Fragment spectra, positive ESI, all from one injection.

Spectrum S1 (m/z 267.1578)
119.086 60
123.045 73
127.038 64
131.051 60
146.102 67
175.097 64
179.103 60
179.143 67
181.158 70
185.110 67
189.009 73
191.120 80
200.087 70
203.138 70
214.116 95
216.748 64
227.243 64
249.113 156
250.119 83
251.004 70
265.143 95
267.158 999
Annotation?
Ion formula probably C15H23O4+. A better scan would help confirm this. tR 152 s.

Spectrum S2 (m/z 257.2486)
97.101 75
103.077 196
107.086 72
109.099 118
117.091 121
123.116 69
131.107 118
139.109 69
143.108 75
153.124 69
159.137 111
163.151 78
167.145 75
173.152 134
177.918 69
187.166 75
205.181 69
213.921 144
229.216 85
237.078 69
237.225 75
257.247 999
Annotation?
Ion formula probably C16H33O2+. tR 58 s.

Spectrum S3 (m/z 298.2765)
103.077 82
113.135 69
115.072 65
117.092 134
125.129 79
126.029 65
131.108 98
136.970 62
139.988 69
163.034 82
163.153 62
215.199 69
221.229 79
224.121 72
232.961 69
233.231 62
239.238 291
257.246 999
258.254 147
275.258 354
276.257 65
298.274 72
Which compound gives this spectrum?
Ion formula probably C18H36NO2+. A better scan would help confirm this. tR 64 s.
Fragment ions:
298.274 precursor
257.246 C16H33O2+ (C2H3N lost)
239.238 C16H31O+ (C2H5NO lost)
215.199 C13H27O2+ (C5H9N lost)
117.092 C6H13O2+ (C12H23N lost)

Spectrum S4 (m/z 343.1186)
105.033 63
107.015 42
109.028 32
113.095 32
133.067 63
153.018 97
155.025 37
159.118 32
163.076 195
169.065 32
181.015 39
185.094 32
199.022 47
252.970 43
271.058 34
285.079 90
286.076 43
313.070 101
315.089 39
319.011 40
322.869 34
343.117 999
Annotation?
[M+H]+ of C19H18O6; probably 6-Demethoxytangeretin, COc1ccc(-c2cc(=O)c3c(OC)cc(OC)c(OC)c3o2)cc1 or a near isomer. tR 263 s.

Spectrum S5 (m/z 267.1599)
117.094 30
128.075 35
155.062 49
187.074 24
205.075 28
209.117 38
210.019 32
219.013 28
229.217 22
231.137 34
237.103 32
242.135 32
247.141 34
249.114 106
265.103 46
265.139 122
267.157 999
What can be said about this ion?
Ion formula probably C15H23O4+. A better scan would help confirm this. tR 167 s.

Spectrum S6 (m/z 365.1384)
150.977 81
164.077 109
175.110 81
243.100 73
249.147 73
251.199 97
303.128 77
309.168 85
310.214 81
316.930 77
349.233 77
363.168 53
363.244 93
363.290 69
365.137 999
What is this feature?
Composition C20H22NaO5+; not identified further. This ion alone may not settle the call. tR 187 s.

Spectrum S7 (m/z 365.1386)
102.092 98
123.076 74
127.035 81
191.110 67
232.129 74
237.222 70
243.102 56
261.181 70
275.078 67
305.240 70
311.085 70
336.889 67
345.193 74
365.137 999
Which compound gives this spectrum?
Ion formula probably C20H22NaO5+. This ion alone may not settle the call. tR 324 s.

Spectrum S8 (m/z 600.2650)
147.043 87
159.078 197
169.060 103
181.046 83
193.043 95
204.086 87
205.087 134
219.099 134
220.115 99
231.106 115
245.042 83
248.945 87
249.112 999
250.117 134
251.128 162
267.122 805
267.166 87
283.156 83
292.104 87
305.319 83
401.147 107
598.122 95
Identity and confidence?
[M+NH4]+ of C28H38O13; probably Lyoniresinol 9'-glucoside, COc1cc(C2c3c(cc(OC)c(O)c3OC)CC(CO)C2COC2OC(CO)C(O)C(O)C2O)cc(OC)c1O or a near isomer. Likely class: Lignan glycosides. tR 161 s.
Possible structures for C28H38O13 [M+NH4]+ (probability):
Lyoniresinol 9'-glucoside, COc1cc(C2c3c(cc(OC)c(O)c3OC)CC(CO)C2COC2OC(CO)C(O)C(O)C2O)cc(OC)c1O: 32%
Lyoniresinol 9-glucoside, COc1cc(C2c3c(cc(OC)c(O)c3OC)CC(COC3OC(CO)C(O)C(O)C3O)C2CO)cc(OC)c1O: 24%
COc1cc(C2c3c(cc(OC)c(OC)c3O)CC(COC3OC(CO)C(O)C(O)C3O)C2CO)cc(O)c1OC: 12%
COc1cc(C2c3c(cc(OC)c(OC)c3O)CC(CO)C2COC2OC(CO)C(O)C(O)C2O)cc(OC)c1O: 7%
other: 25%
Fragment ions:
401.147 C18H25O10+ (C10H17NO3 lost)
292.104 C11H18NO8+
267.122 C14H19O5+
251.128 C14H19O4+
249.112 C14H17O4+
245.042 C13H9O5+
220.115 C9H18NO5+
219.099 C13H15O3+
204.086 C8H14NO5+
181.046 C9H9O4+
159.078 C11H11O+
147.043 C9H7O2+

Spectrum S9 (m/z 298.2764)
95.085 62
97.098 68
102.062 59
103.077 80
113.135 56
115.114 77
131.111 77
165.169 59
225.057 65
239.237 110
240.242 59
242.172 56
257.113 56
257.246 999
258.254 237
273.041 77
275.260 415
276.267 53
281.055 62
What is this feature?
Ion formula probably C18H36NO2+. A better scan would help confirm this. tR 53 s.
Fragment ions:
257.246 C16H33O2+ (C2H3N lost)
239.237 C16H31O+ (C2H5NO lost)
103.077 C5H11O2+ (C13H25N lost)
95.085 C7H11+

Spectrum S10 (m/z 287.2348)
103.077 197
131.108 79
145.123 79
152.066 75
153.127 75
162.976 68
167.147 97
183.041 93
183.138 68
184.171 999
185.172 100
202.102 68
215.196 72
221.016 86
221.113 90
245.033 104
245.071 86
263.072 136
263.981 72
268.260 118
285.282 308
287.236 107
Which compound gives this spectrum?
Ion formula probably C15H31N2O3+. A better scan would help confirm this. tR 178 s.
Possible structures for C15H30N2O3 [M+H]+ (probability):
carboxymethyl-dimethyl-[3-(octanoylamino)propyl]azanium, CCCCCCCC(=O)NCCC[N+](C)(C)CC(=O)[O-]: 29%
other: 71%
Fragment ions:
184.171 C11H22NO+ (C4H9NO2 lost)
183.138 C11H19O2+ (C4H12N2O lost)
153.127 C10H17O+ (C5H14N2O2 lost)
145.123 C8H17O2+ (C7H14N2O lost)
103.077 C5H11O2+ (C10H20N2O lost)

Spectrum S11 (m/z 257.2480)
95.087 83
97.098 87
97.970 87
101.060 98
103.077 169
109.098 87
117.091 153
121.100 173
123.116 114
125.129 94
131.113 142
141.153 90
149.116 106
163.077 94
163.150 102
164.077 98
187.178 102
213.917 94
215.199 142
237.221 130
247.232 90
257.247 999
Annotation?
Ion formula probably C16H33O2+. tR 61 s.

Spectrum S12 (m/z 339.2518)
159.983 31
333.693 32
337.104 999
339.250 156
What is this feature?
Ion formula probably C18H36NaO4+. A better scan would help confirm this. Some main peaks are unassigned, so the spectrum may be mixed. tR 323 s.

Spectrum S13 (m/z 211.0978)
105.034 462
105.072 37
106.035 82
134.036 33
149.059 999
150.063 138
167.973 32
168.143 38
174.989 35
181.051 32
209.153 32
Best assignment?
Likely 2-(2-Hydroxyethoxy)ethyl benzoate, O=C(OCCOCCO)c1ccccc1 (C11H14O4, [M+H]+). Likely class: Benzene and substituted derivatives. tR 193 s.
Possible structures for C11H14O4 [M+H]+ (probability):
2-(2-Hydroxyethoxy)ethyl benzoate, O=C(OCCOCCO)c1ccccc1: 75%
other: 25%
Fragment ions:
149.059 C9H9O2+ (piece *CCOC(=O)c1ccccc1)
105.034 C7H5O+ benzoyl

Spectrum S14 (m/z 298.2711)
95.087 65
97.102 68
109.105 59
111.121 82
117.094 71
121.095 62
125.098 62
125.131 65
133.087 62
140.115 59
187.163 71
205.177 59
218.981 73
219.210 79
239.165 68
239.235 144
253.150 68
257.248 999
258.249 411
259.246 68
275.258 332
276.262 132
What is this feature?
Ion formula probably C18H36NO2+. A better scan would help confirm this. tR 90 s.
Fragment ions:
257.248 C16H33O2+ (C2H3N lost)
239.235 C16H31O+ (C2H5NO lost)
219.210 C16H27+ (C2H9NO2 lost)
125.131 C9H17+ (C9H19NO2 lost)
97.102 C7H13+

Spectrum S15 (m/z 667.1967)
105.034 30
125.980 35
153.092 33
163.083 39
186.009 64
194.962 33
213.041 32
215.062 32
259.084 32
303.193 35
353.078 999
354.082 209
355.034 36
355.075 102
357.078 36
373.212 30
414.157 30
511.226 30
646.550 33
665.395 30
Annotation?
Ion formula probably C32H36NaO14+. A better scan would help confirm this. tR 319 s.

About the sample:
Organism: Homo sapiens
MS platform: maXis
Study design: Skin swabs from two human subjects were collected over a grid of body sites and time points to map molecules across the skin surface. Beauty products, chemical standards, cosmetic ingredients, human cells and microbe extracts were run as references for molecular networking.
Run details: material: skin swab
Dataset: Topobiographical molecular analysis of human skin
